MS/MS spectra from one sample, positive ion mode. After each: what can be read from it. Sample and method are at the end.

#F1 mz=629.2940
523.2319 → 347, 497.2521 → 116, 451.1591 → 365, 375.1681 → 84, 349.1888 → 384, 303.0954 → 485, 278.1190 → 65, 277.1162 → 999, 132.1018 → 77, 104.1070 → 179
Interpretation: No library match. No formula scored well. Mass differences fit C5H8O4 to 497.2521. Fragments with one fitting formula: 132.1018 C6H14NO2+, 104.1070 C5H14NO+. Often a marker: 104.1070 (choline); isomers are possible. Observed at 1087 s.

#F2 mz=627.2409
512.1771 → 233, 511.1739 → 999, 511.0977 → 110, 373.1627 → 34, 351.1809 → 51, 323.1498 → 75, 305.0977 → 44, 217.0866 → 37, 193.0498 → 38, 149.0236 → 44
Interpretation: Ion C31H40NaO12+, likely [M+Na]+ of C31H40O12; structure open. Class: Benzene and substituted derivatives. (p = 0.78). Observed at 1018 s.
Peak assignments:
  149.0236 C8H5O3+
  323.1498 C17H23O6+
  351.1809 C19H27O6+

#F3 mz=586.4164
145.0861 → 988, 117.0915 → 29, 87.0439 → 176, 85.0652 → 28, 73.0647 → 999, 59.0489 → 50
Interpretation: Ion C28H60NO11+, likely [M+NH4]+ of C28H56O11; structure open. (p = 0.77). Observed at 1012 s.
Peak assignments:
  59.0489 C3H7O+
  73.0647 C4H9O+
  87.0439 C4H7O2+
  145.0861 C7H13O3+

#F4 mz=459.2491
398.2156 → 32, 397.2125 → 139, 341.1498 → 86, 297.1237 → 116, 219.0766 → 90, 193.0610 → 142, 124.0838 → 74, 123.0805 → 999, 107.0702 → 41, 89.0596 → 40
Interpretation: Ion C25H35N2O6+, likely [M+H]+ of C25H34N2O6; structure open. (p = 0.90). Observed at 1051 s.
Peak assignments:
  107.0702 C4H11O3+
  123.0805 C8H11O+
  193.0610 C9H9N2O3+
  219.0766 C11H11N2O3+
  297.1237 C17H17N2O3+
  341.1498 C19H21N2O4+
  397.2125 C23H29N2O4+

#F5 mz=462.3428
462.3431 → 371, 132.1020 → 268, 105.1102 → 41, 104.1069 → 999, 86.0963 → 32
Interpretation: Tentatively LDGCC 14:0, CCCCCCCCCCCCCC(=O)OCC(O)COC(OCC[N+](C)(C)C)C(=O)[O-] or a related isomer (C24H47NO7, [M+H]+). (p = 0.63). Observed at 974 s.
Candidates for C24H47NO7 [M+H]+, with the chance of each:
  LDGCC 14:0, CCCCCCCCCCCCCC(=O)OCC(O)COC(OCC[N+](C)(C)C)C(=O)[O-]: 63%
  none of these: 37%
Peak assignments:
  104.1069 C5H14NO+
  132.1020 C6H14NO2+
  462.3431 C24H48NO7+ (precursor)

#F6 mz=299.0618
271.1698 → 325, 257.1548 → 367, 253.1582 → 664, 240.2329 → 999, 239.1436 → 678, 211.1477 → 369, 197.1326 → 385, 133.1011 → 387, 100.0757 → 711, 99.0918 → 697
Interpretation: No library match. No formula scored well. Observed at 1048 s.

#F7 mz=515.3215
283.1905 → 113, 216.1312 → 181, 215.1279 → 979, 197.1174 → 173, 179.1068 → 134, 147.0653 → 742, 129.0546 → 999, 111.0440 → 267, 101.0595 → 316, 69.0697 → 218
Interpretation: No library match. Candidate ion formulas, none certain: C27H47O9+ (81% of fragment height). Top candidate: [M+H]+ of C27H46O9. Under C27H47O9+: fragments: 283.1905 C16H27O4+, 215.1279 C11H19O4+, 197.1174 C11H17O3+, 179.1068 C11H15O2+, 147.0653 C6H11O4+, 129.0546 C6H9O3+, 111.0440 C6H7O2+, 101.0595 C5H9O2+, 69.0697 C5H9+. Observed at 1042 s.

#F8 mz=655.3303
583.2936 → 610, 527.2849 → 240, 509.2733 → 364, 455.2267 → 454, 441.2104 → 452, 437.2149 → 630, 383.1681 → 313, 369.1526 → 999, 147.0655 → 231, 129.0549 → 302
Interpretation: Ion C31H52NaO13+, likely [M+Na]+ of C31H52O13; structure open. A better scan would help confirm this. (p = 0.86). Observed at 1001 s.
Peak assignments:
  129.0549 C6H9O3+
  147.0655 C6H11O4+
  369.1526 C16H26NaO8+
  383.1681 C17H28NaO8+
  437.2149 C21H34NaO8+
  527.2849 C27H43O10+

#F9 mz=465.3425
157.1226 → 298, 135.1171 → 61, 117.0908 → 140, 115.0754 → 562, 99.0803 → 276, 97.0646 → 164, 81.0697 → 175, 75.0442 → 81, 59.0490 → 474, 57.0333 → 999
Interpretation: Ion C24H49O8+, likely [M+H]+ of C24H48O8; structure open. Class: Organooxygen compounds. (p = 0.86). Observed at 997 s.
Candidates, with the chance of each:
  C=CCOCC(C)OCC(C)OCC(C)OCC(C)OCC(C)OCC(C)OCC(C)O as [M+H]+ (in silico): 16%
  PPG (8), CC(O)COC(C)COC(C)COC(C)COC(C)COC(C)COC(C)COC(C)CO as [M+H-H2O]+: 10%
  none of these: 74%
Peak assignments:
  57.0333 C3H5O+
  59.0490 C3H7O+
  75.0442 C3H7O2+
  81.0697 C6H9+
  97.0646 C6H9O+
  99.0803 C6H11O+
  115.0754 C6H11O2+
  117.0908 C6H13O2+
  135.1171 C10H15+
  157.1226 C9H17O2+

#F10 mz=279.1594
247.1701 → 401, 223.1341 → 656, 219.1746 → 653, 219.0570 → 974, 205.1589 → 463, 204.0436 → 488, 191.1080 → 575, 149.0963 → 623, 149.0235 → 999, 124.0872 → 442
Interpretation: The ion is C16H23O4+. Observed at 1084 s.

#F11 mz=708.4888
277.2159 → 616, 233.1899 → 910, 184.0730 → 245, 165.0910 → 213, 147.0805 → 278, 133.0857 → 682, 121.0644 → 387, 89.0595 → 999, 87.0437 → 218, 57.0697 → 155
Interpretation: [M+NH4]+ of C36H66O12; best candidate, uncertain: Octoxynol-11, CC(C)(C)CC(C)(C)c1ccc(OCCOCCOCCOCCOCCOCCOCCOCCOCCOCCOCCO)cc1. (p = 0.55). Observed at 1124 s.
Candidates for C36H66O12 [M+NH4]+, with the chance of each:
  Octoxynol-11, CC(C)(C)CC(C)(C)c1ccc(OCCOCCOCCOCCOCCOCCOCCOCCOCCOCCOCCO)cc1: 55%
  CCCCCCCCc1ccc(OCCOCCOCCOCCOCCOCCOCCOCCOCCOCCOCCO)cc1: 8%
  none of these: 37%
Peak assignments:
  57.0697 C4H9+
  87.0437 C4H7O2+
  89.0595 C4H9O2+
  121.0644 C8H9O+
  133.0857 C6H13O3+
  147.0805 C10H11O+
  165.0910 C10H13O2+
  184.0730 C9H12O4+•
  233.1899 C16H25O+
  277.2159 C18H29O2+

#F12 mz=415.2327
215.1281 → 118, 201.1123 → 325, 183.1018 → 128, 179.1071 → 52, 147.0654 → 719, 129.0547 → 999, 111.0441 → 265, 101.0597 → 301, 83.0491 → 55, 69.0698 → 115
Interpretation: Ion C21H35O8+, likely [M+H]+ of C21H34O8; structure open. (p = 0.85). Observed at 1044 s.
Peak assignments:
  69.0698 C5H9+
  83.0491 C5H7O+
  101.0597 C5H9O2+
  111.0441 C6H7O2+
  129.0547 C6H9O3+
  147.0654 C6H11O4+
  179.1071 C11H15O2+
  183.1018 C10H15O3+
  201.1123 C10H17O4+
  215.1281 C11H19O4+

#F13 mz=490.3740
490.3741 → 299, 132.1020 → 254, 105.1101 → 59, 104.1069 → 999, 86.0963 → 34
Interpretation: [M+H]+ of C26H51NO7; probably LDGCC 16:0, CCCCCCCCCCCCCCCC(=O)OCC(O)COC(OCC[N+](C)(C)C)C(=O)[O-] or a near isomer. (p = 0.84). Observed at 1065 s.
Candidates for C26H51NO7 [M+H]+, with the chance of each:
  LDGCC 16:0, CCCCCCCCCCCCCCCC(=O)OCC(O)COC(OCC[N+](C)(C)C)C(=O)[O-]: 84%
  none of these: 16%
Peak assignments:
  104.1069 C5H14NO+
  132.1020 C6H14NO2+
  490.3741 C26H52NO7+ (precursor)

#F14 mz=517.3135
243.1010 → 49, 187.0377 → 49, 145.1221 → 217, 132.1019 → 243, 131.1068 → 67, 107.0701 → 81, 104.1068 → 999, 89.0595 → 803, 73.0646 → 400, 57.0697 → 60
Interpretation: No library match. No formula scored well. Fragments with one fitting formula: 145.1221 C8H17O2+, 132.1019 C6H14NO2+, 131.1068 C7H15O2+, 107.0701 C4H11O3+, 104.1068 C5H14NO+, 89.0595 C4H9O2+, 73.0646 C4H9O+, 57.0697 C4H9+. Often a marker: 104.1068 (choline), 89.0595 (polyethylene glycol unit); isomers are possible. Observed at 1077 s.

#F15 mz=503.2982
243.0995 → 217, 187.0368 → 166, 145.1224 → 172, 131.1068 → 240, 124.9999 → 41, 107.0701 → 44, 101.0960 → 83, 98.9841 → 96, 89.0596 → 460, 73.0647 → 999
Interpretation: Tentative composition C22H48O10P+. Class: Organic phosphoric acids and derivatives. (p = 0.81). Observed at 972 s.
Peak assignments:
  73.0647 C4H9O+
  89.0596 C4H9O2+
  98.9841 H4O4P+
  101.0960 C6H13O+
  107.0701 C4H11O3+
  124.9999 C2H6O4P+
  131.1068 C7H15O2+
  145.1224 C8H17O2+
  187.0368 C4H12O6P+
  243.0995 C8H20O6P+

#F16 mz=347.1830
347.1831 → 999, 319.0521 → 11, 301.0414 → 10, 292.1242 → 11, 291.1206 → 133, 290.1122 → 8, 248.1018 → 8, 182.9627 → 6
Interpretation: Tentative composition C18H28NaO5+. (p = 0.72). Observed at 1071 s.
Peak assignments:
  291.1206 C14H20NaO5+
  347.1831 C18H28NaO5+ (precursor)

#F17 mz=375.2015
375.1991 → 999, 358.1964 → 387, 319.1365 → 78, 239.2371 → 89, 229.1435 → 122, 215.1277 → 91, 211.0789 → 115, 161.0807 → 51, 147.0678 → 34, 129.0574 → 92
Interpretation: Tentative composition C18H31O8+. The call may need more than this one scan. Observed at 1028 s.

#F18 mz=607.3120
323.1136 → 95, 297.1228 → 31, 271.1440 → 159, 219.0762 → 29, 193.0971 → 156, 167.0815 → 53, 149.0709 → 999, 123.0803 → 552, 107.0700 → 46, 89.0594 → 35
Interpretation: Tentative composition C33H43N4O7+. (p = 0.51). Observed at 1087 s.
Peak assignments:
  107.0700 C4H11O3+
  123.0803 C8H11O+
  149.0709 C8H9N2O+
  167.0815 C8H11N2O2+
  193.0971 C10H13N2O2+
  271.1440 C16H19N2O2+

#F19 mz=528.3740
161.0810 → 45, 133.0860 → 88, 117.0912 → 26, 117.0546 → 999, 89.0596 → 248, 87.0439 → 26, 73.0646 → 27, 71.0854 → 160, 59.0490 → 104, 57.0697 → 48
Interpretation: [M+NH4]+ of C25H50O10; best candidate, uncertain: CCCCCCCCOCCOCCOCCOCCOCCOCCOCCOCC(=O)OC. (p = 0.60). Observed at 1087 s.
Candidates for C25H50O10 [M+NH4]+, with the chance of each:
  CCCCCCCCOCCOCCOCCOCCOCCOCCOCCOCC(=O)OC: 60%
  none of these: 40%
Peak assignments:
  57.0697 C4H9+
  59.0490 C3H7O+
  71.0854 C5H11+
  89.0596 C4H9O2+
  117.0546 C5H9O3+
  133.0860 C6H13O3+
  161.0810 C7H13O4+

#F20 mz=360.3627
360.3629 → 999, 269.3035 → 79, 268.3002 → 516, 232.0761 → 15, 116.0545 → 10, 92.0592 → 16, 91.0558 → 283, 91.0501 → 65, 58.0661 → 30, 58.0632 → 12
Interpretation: The ion is C25H46N+. A better scan would help confirm this. (p = 0.98). Observed at 1101 s.
Peak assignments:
  58.0661 C3H8N+
  268.3002 C18H38N+
  360.3629 C25H46N+ (precursor)

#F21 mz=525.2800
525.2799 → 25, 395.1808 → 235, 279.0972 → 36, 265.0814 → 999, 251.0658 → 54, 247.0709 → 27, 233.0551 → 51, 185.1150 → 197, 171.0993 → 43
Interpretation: Ion C22H47NaO10P+, likely [M+Na]+ of C22H47O10P; structure open. (p = 0.81). Observed at 972 s.
Candidates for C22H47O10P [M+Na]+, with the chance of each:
  CCCCOCCOCCOP(=O)(OCCOCCOCCC)OCCOCCOCCC (in silico): 19%
  none of these: 81%
Peak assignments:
  171.0993 C7H16NaO3+
  185.1150 C8H18NaO3+
  233.0551 C7H15NaO5P+
  251.0658 C7H17NaO6P+
  265.0814 C8H19NaO6P+
  395.1808 C15H33NaO8P+
  525.2799 C22H47NaO10P+ (precursor)

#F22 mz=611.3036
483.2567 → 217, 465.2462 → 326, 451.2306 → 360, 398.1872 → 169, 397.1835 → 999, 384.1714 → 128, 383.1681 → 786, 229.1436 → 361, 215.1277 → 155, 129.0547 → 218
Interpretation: Ion C29H48NaO12+, likely [M+Na]+ of C29H48O12; structure open. (p = 0.88). Observed at 1096 s.
Peak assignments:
  129.0547 C6H9O3+
  215.1277 C11H19O4+
  229.1436 C12H21O4+
  383.1681 C17H28NaO8+
  397.1835 C18H30NaO8+
  451.2306 C22H36NaO8+
  465.2462 C23H38NaO8+
  483.2567 C23H40NaO9+

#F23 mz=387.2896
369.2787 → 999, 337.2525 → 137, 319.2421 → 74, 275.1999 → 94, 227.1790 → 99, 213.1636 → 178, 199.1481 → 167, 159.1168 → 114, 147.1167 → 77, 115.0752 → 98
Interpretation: [M+H-2H2O]+ of C25H42O5; probably Cholic Acid, Methyl Ester, COC(=O)CCC(C)C1CCC2C3C(O)CC4CC(O)CCC4(C)C3CC(O)C12C or a near isomer. (p = 0.83). Observed at 1032 s.
Candidates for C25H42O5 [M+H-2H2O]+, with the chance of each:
  Cholic Acid, Methyl Ester, COC(=O)CCC(C)C1CCC2C3C(O)CC4CC(O)CCC4(C)C3CC(O)C12C: 27%
  none of these: 73%
Peak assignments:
  115.0752 C6H11O2+
  147.1167 C11H15+
  159.1168 C12H15+
  199.1481 C15H19+
  213.1636 C16H21+
  227.1790 C17H23+
  275.1999 C18H27O2+
  319.2421 C24H31+
  337.2525 C24H33O+
  369.2787 C25H37O2+

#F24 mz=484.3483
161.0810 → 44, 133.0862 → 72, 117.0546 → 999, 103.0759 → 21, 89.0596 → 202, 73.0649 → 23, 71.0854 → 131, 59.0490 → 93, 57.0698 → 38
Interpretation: [M+NH4]+ of C23H46O9, probably CCCCCCCCOCCOCCOCCOCCOCCOCCOCC(=O)OC. Class: Carboxylic acids and derivatives. (p = 0.74). Observed at 1090 s.
Candidates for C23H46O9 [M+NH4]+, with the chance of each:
  CCCCCCCCOCCOCCOCCOCCOCCOCCOCC(=O)OC: 74%
  none of these: 26%
Peak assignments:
  59.0490 C3H7O+
  71.0854 C5H11+
  89.0596 C4H9O2+
  117.0546 C5H9O3+
  133.0862 C6H13O3+
  161.0810 C7H13O4+

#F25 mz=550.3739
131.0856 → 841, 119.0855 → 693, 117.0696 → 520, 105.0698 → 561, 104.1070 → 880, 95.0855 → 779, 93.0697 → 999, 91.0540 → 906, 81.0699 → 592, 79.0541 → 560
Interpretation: Tentative composition C31H52NO7+. A better scan would help confirm this. (p = 0.75). Observed at 992 s.
Peak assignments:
  79.0541 C6H7+
  81.0699 C6H9+
  91.0540 C7H7+
  93.0697 C7H9+
  95.0855 C7H11+
  104.1070 C5H14NO+
  105.0698 C8H9+
  117.0696 C9H9+
  119.0855 C9H11+
  131.0856 C10H11+

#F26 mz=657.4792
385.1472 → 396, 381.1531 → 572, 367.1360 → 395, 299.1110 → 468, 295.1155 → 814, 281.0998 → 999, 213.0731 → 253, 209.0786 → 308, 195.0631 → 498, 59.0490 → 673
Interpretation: The ion is C33H69O12+. Observed at 1011 s.

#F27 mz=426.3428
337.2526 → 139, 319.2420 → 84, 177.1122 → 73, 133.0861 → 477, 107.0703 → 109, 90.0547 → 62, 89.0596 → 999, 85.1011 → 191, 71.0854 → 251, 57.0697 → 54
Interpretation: Tentatively CCCCCCCCCOCCOCCOCCOCCOCCOCCO or a related isomer (C21H44O7, [M+NH4]+). Class: Organooxygen compounds. (p = 0.51). Observed at 1056 s.
Candidates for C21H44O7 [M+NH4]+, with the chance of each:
  CCCCCCCCCOCCOCCOCCOCCOCCOCCO: 37%
  CC(C)CCCCCCOCCOCCOCCOCCOCCOCCO (in silico): 4%
  none of these: 59%
Peak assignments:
  57.0697 C4H9+
  71.0854 C5H11+
  85.1011 C6H13+
  89.0596 C4H9O2+
  107.0703 C4H11O3+
  133.0861 C6H13O3+
  177.1122 C8H17O4+

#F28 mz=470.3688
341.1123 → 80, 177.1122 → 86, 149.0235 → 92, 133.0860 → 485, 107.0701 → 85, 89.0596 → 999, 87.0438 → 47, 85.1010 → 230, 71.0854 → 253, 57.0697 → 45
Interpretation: Tentatively CCCCCCCCCOCCOCCOCCOCCOCCOCCOCCO or a related isomer (C23H48O8, [M+NH4]+). (p = 0.52). Observed at 1059 s.
Candidates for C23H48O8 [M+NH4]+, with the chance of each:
  CCCCCCCCCOCCOCCOCCOCCOCCOCCOCCO: 41%
  CCC(C)CCCCCOCCOCCOCCOCCOCCOCCOCCO (in silico): 3%
  CC(C)CCCCCCOCCOCCOCCOCCOCCOCCOCCO (in silico): 3%
  none of these: 53%
Peak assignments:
  57.0697 C4H9+
  71.0854 C5H11+
  85.1010 C6H13+
  87.0438 C4H7O2+
  89.0596 C4H9O2+
  107.0701 C4H11O3+
  133.0860 C6H13O3+
  177.1122 C8H17O4+

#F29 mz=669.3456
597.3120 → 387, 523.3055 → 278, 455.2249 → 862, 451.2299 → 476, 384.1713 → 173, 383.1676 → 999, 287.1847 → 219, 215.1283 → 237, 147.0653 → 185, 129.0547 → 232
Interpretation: Ion C32H54NaO13+, likely [M+Na]+ of C32H54O13; structure open. A better scan would help confirm this. (p = 0.88). Observed at 1050 s.
Peak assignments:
  129.0547 C6H9O3+
  147.0653 C6H11O4+
  215.1283 C11H19O4+
  287.1847 C15H27O5+
  383.1676 C17H28NaO8+
  451.2299 C22H36NaO8+
  455.2249 C21H36NaO9+

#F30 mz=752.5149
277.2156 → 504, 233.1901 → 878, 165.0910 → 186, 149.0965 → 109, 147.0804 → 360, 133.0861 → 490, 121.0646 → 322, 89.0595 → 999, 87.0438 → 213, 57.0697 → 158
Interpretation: [M+NH4]+ of C38H70O13; best candidate, uncertain: CC(C)(C)CC(C)(C)c1ccc(OCCOCCOCCOCCOCCOCCOCCOCCOCCOCCOCCOCCO)cc1. (p = 0.56). Observed at 1122 s.
Candidates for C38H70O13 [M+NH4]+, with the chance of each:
  CC(C)(C)CC(C)(C)c1ccc(OCCOCCOCCOCCOCCOCCOCCOCCOCCOCCOCCOCCO)cc1: 56%
  CCCCCCCCc1ccc(OCCOCCOCCOCCOCCOCCOCCOCCOCCOCCOCCOCCO)cc1: 8%
  none of these: 36%
Peak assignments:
  57.0697 C4H9+
  87.0438 C4H7O2+
  89.0595 C4H9O2+
  121.0646 C8H9O+
  133.0861 C6H13O3+
  147.0804 C10H11O+
  149.0965 C10H13O+
  165.0910 C10H13O2+
  233.1901 C16H25O+
  277.2156 C18H29O2+

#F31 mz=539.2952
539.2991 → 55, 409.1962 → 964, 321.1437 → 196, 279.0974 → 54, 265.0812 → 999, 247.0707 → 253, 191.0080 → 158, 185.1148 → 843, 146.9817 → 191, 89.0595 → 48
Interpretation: Tentative composition C23H49NaO10P+. (p = 0.58). Observed at 1086 s.
Peak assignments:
  89.0595 C4H9O2+
  146.9817 C2H5NaO4P+
  185.1148 C8H18NaO3+
  191.0080 C4H9NaO5P+
  247.0707 C8H17NaO5P+
  265.0812 C8H19NaO6P+
  279.0974 C9H21NaO6P+
  321.1437 C12H27NaO6P+
  409.1962 C16H35NaO8P+
  539.2991 C23H49NaO10P+ (precursor)

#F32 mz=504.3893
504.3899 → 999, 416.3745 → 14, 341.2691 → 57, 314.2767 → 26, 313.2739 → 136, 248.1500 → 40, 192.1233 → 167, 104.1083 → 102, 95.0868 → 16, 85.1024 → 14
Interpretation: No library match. No formula scored well. Observed at 1054 s.

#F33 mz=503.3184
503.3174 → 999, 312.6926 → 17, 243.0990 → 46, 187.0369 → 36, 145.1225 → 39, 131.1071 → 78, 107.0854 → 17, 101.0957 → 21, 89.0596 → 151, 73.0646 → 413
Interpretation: Tentative composition C24H48NaO9+. A better scan would help confirm this. (p = 0.72). Observed at 983 s.
Peak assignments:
  73.0646 C4H9O+
  89.0596 C4H9O2+
  101.0957 C6H13O+
  107.0854 C8H11+
  131.1071 C7H15O2+
  145.1225 C8H17O2+
  503.3174 C24H48NaO9+ (precursor)

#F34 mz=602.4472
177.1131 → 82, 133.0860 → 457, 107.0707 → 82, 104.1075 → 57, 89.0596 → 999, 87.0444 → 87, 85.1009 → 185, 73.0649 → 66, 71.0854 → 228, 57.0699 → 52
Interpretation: [M+NH4]+ of C29H60O11; best candidate, uncertain: CCCCCCCCCOCCOCCOCCOCCOCCOCCOCCOCCOCCOCCO. (p = 0.59). Observed at 1063 s.
Candidates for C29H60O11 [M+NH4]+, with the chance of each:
  CCCCCCCCCOCCOCCOCCOCCOCCOCCOCCOCCOCCOCCO: 59%
  none of these: 41%
Peak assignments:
  57.0699 C4H9+
  71.0854 C5H11+
  73.0649 C4H9O+
  85.1009 C6H13+
  87.0444 C4H7O2+
  89.0596 C4H9O2+
  107.0707 C4H11O3+
  133.0860 C6H13O3+

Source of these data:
Source given for the study: environmental samples
Acquired on: Q Exactive
Preparation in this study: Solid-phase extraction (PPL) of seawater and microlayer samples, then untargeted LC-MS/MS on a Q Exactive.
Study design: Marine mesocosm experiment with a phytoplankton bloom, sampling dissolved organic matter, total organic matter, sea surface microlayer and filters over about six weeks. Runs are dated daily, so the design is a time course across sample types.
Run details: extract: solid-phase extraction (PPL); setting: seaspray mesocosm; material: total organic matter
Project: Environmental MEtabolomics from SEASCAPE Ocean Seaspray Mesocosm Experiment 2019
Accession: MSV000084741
